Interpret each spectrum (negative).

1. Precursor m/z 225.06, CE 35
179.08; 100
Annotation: Tentative composition C7H13O8-. Another ion of the same compound would help confirm this. It comes off at 415 s.

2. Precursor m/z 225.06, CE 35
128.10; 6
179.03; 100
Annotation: Tentative composition C7H13O8-. A better scan would help confirm this. It comes off at 439 s.

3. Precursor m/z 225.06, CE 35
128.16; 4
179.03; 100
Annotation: Tentative composition C7H13O8-. A better scan would help confirm this. It comes off at 437 s.

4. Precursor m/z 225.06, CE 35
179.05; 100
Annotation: Tentative composition C7H13O8-. Another ion of the same compound would help confirm this. It comes off at 391 s.

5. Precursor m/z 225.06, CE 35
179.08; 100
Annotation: Tentative composition C7H13O8-. A better scan would help confirm this. It comes off at 428 s.

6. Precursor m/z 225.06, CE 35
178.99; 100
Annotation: Tentative composition C7H13O8-. A better scan would help confirm this. It comes off at 433 s.

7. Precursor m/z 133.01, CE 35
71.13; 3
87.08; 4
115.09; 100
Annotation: Tentative composition C4H5O5-. A better scan would help confirm this. It comes off at 427 s.

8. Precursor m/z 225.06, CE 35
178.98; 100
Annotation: Tentative composition C7H13O8-. Another ion of the same compound would help confirm this. It comes off at 371 s.

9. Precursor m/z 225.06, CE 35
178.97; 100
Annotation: Tentative composition C7H13O8-. Another ion of the same compound would help confirm this. It comes off at 420 s.

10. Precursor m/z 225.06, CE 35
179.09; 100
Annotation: Tentative composition C7H13O8-. A better scan would help confirm this. It comes off at 431 s.

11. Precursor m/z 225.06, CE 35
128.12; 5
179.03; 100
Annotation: Tentative composition C7H13O8-. A better scan would help confirm this. It comes off at 442 s.

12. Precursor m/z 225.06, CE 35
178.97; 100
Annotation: Tentative composition C7H13O8-. Another ion of the same compound would help confirm this. It comes off at 372 s.

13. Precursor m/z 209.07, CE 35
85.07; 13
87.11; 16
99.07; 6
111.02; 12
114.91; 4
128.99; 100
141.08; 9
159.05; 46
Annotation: Tentative composition C7H13O7-. Another ion of the same compound would help confirm this. It comes off at 417 s.

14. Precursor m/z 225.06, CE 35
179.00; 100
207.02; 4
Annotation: Tentative composition C7H13O8-. Another ion of the same compound would help confirm this. It comes off at 377 s.

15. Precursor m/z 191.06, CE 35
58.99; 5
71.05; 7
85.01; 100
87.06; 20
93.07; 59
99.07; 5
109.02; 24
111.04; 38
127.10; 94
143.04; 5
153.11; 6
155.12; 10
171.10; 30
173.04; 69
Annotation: Tentative composition C7H11O6-. A better scan would help confirm this. It comes off at 402 s.

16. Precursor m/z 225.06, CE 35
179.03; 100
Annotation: Tentative composition C7H13O8-. Another ion of the same compound would help confirm this. It comes off at 412 s.

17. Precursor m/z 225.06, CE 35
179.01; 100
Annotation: Tentative composition C7H13O8-. It comes off at 413 s.

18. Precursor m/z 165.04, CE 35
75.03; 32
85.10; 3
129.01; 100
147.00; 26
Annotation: Composition C5H9O6-; not identified further. A better scan would help confirm this. It comes off at 374 s.

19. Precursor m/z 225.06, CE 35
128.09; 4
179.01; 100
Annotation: Tentative composition C7H13O8-. A better scan would help confirm this. It comes off at 440 s.

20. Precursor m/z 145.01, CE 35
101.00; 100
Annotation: Tentative composition C5H5O5-. A better scan would help confirm this. It comes off at 443 s.

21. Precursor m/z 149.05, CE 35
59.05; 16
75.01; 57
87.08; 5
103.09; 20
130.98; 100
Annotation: Tentative composition C5H9O5-. It comes off at 422 s.

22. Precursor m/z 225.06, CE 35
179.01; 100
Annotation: Tentative composition C7H13O8-. Another ion of the same compound would help confirm this. It comes off at 418 s.

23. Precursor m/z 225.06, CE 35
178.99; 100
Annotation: Tentative composition C7H13O8-. Another ion of the same compound would help confirm this. It comes off at 426 s.

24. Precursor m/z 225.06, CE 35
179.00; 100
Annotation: Tentative composition C7H13O8-. A better scan would help confirm this. It comes off at 434 s.

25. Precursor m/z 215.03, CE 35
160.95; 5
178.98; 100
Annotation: Likely inorganic or metal-containing ion. It comes off at 371 s.

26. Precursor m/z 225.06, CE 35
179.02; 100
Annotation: Tentative composition C7H13O8-. Another ion of the same compound would help confirm this. It comes off at 416 s.

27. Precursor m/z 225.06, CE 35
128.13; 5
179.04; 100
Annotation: Tentative composition C7H13O8-. A better scan would help confirm this. It comes off at 435 s.

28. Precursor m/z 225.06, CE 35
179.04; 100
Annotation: Tentative composition C7H13O8-. A better scan would help confirm this. It comes off at 430 s.

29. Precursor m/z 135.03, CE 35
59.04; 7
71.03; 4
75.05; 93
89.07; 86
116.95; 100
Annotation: Tentative composition C4H7O5-. It comes off at 382 s.

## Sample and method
Listed for the study as a whole: Jatropha curcas, blank sample
Acquired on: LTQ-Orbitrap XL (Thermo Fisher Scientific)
Sample metadata: tissue: fruit; organism: Jatropha curcas; isolate: KDRI2022_SE15_JC0001; dev stage: stage 1 (female flower-buds)
Title: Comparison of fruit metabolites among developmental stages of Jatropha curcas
